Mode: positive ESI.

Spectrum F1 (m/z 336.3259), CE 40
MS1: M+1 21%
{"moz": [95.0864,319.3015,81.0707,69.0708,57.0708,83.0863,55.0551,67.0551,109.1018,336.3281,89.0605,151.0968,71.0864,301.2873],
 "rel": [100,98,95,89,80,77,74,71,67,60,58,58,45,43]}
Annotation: Tentatively the lipid FA 22:2 amide (C22H41NO, [M+H]+). Estimated probability 0.91. It comes off at 2.0 min.
Assigned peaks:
55.0551 C4H7+
57.0708 C4H9+
67.0551 C5H7+
69.0708 C5H9+
71.0864 C5H11+
81.0707 C6H9+
83.0863 C6H11+
95.0864 C7H11+
109.1018 C8H13+
319.3015 C22H39O+
336.3281 C22H42NO+ precursor

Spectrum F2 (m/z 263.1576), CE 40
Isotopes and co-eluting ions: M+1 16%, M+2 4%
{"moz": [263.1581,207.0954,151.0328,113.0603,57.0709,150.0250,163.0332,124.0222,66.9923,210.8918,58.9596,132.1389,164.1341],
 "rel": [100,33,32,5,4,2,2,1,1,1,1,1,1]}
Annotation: Ion C15H23N2S+, likely [M+H]+ of C15H22N2S; structure open. Class: Benzothiazoles. Estimated probability 0.84. It comes off at 2.0 min.
Assigned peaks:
57.0709 C4H9+
124.0222 C6H6NS+
151.0328 C7H7N2S+
163.0332 C8H7N2S+
207.0954 C11H15N2S+
263.1581 C15H23N2S+ precursor
Structure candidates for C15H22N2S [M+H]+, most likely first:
N,N-dibutyl-1,3-benzothiazol-2-amine, CCCCN(CCCC)c1nc2ccccc2s1 (51%)
N,N-bis(2-methylpropyl)-1,3-benzothiazol-2-amine, CC(C)CN(CC(C)C)c1nc2ccccc2s1 (4%)
not listed (45%)

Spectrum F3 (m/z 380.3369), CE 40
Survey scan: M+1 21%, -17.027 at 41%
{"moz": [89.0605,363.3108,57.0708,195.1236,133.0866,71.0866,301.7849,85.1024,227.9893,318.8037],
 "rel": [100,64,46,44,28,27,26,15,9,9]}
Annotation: [M+NH4]+ of C20H42O5; probably 3,6,9,12-Tetraoxatetracosan-1-ol, CCCCCCCCCCCCOCCOCCOCCOCCO or a near isomer. Estimated probability 0.77. It comes off at 2.0 min.
Assigned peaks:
57.0708 C4H9+
71.0866 C5H11+
85.1024 C6H13+
195.1236 C8H19O5+
Structure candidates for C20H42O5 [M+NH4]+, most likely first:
3,6,9,12-Tetraoxatetracosan-1-ol, CCCCCCCCCCCCOCCOCCOCCOCCO (77%)
2-[2-[2-[2-(5-methylundecoxy)ethoxy]ethoxy]ethoxy]ethanol, CCCCCCC(C)CCCCOCCOCCOCCOCCO (5%)
not listed (18%)

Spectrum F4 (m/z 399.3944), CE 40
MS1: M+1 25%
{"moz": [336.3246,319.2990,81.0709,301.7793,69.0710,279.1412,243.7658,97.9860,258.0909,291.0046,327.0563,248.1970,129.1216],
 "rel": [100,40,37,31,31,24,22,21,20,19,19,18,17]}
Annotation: Tentative composition C24H51N2O2+. A better scan would help confirm this. Some main peaks are unassigned, so the spectrum may be mixed. It comes off at 2.0 min.

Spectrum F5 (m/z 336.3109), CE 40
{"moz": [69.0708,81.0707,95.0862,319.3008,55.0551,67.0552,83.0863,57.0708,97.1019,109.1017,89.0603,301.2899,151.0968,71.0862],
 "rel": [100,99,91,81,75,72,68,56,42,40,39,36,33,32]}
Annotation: Ion C18H42NO4+, likely [M+NH4]+ of C18H38O4; structure open. Estimated probability 0.77. The spectrum may be mixed. It comes off at 2.0 min.
Assigned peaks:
55.0551 C4H7+
57.0708 C4H9+
67.0552 C5H7+
69.0708 C5H9+
71.0862 C5H11+
81.0707 C6H9+
83.0863 C6H11+
95.0862 C7H11+
97.1019 C7H13+
109.1017 C8H13+
151.0968 C6H15O4+

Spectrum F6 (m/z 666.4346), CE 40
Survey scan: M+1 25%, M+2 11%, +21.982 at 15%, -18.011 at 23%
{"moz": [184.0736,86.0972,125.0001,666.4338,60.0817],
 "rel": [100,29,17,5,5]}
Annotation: Tentatively the lipid PC 25:1;O2 (C33H64NO10P, [M+H]+). Estimated probability 0.70. It comes off at 2.0 min.
Assigned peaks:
60.0817 C3H10N+
86.0972 C5H12N+
125.0001 C2H6O4P+
184.0736 C5H15NO4P+
666.4338 C33H65NO10P+ precursor

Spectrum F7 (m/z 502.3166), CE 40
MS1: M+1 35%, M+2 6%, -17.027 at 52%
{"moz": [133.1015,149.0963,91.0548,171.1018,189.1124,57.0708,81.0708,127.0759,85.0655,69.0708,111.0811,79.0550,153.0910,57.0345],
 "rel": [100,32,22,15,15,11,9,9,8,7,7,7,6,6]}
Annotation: Likely CCCc1ccc(C2OC(C(O)CO)C3OC(c4ccc(CCC)cc4)OC(CCC)C3O2)cc1 (C29H40O6, [M+NH4]+). Class: Benzene and substituted derivatives. Estimated probability 0.80. It comes off at 2.0 min.
Assigned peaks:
57.0345 C3H5O+
57.0708 C4H9+
69.0708 C5H9+
79.0550 C6H7+
81.0708 C6H9+
85.0655 C5H9O+
91.0548 C7H7+ benzyl/tropylium
111.0811 C7H11O+
127.0759 C7H11O2+
133.1015 C10H13+
149.0963 C10H13O+
153.0910 C9H13O2+
171.1018 C9H15O3+
189.1124 C9H17O4+
Structure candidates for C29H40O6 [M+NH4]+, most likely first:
CCCc1ccc(C2OC(C(O)CO)C3OC(c4ccc(CCC)cc4)OC(CCC)C3O2)cc1 (80%)
not listed (20%)

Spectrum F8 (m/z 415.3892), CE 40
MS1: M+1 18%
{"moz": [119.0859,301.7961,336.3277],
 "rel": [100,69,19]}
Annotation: Tentative composition C24H51N2O3+. This ion alone may not settle the call. Estimated probability 0.78. It comes off at 2.0 min.
Assigned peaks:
119.0859 C9H11+
336.3277 C22H42NO+

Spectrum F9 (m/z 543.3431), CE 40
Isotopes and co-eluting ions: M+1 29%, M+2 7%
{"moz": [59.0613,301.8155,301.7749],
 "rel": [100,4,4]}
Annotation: Tentative composition C31H47N2O6+. This ion alone may not settle the call. Estimated probability 0.90. It comes off at 2.0 min.
Assigned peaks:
59.0613 C2H7N2+

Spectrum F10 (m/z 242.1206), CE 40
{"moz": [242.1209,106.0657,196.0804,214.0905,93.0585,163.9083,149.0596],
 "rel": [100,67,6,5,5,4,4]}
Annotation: Ion C12H20NO2S+, likely [M+H]+ of C12H19NO2S; structure open. A better scan would help confirm this. Estimated probability 0.73. It comes off at 2.1 min.
Assigned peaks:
106.0657 C7H8N+
149.0596 C9H9O2+
196.0804 C10H14NOS+
214.0905 C10H16NO2S+
242.1209 C12H20NO2S+ precursor

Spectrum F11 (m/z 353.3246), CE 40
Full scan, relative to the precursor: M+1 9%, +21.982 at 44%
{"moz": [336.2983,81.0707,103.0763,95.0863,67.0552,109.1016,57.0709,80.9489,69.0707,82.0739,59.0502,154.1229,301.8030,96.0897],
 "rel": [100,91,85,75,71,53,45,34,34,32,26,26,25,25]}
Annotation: The ion is C22H42NO2+. The selected precursor is its M+1 isotope peak. Estimated probability 0.96. It comes off at 2.1 min.

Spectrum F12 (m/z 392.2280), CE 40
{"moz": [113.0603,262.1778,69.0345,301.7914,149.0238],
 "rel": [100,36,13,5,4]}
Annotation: Tentatively C=C(C)C(=O)OCCOCCOCCOCCOCCOC(=O)C(=C)C (C18H30O8, [M+NH4]+). Estimated probability 0.57. The spectrum may be mixed. It comes off at 2.1 min.
Assigned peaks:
69.0345 C4H5O+
113.0603 C6H9O2+
149.0238 C8H5O3+
Structure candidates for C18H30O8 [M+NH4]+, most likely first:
C=C(C)C(=O)OCCOCCOCCOCCOCCOC(=O)C(=C)C (57%)
not listed (43%)

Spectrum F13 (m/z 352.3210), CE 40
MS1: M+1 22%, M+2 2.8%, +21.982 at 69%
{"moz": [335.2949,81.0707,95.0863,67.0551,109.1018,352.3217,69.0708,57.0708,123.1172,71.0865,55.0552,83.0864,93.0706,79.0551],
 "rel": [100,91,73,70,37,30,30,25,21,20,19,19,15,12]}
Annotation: The ion is C22H42NO2+. Class: Fatty Acyls. Estimated probability 1.00. It comes off at 2.1 min.
Assigned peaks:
55.0552 C4H7+
57.0708 C4H9+
67.0551 C5H7+
69.0708 C5H9+
71.0865 C5H11+
79.0551 C6H7+
81.0707 C6H9+
83.0864 C6H11+
93.0706 C7H9+
95.0863 C7H11+
109.1018 C8H13+
123.1172 C9H15+
352.3217 C22H42NO2+ precursor

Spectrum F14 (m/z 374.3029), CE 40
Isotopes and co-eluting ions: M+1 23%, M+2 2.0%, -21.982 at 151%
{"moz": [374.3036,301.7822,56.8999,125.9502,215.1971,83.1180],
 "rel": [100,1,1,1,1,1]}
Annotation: The ion is C22H41NNaO2+. This ion alone may not settle the call. It comes off at 2.1 min.

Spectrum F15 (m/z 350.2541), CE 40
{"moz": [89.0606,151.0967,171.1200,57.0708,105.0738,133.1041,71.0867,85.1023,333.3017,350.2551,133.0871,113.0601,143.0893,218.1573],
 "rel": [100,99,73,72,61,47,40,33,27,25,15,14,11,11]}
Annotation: By mass alone: 133.0871 C6H13O3+, 113.0601 C6H9O2+, 89.0606 C4H9O2+, 57.0708 C4H9+. Commonly read as 89.0606 (polyethylene glycol unit), though other structures fit. The spectrum may be mixed. It comes off at 2.1 min.

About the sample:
Source: Homo sapiens
Acquired on: Thermo Q Exactive HF hybrid Orbitrap
Time: 4 days
Treatment: mock infection (DMEM only)
Strain: A549
Material: A549 cells
Dataset: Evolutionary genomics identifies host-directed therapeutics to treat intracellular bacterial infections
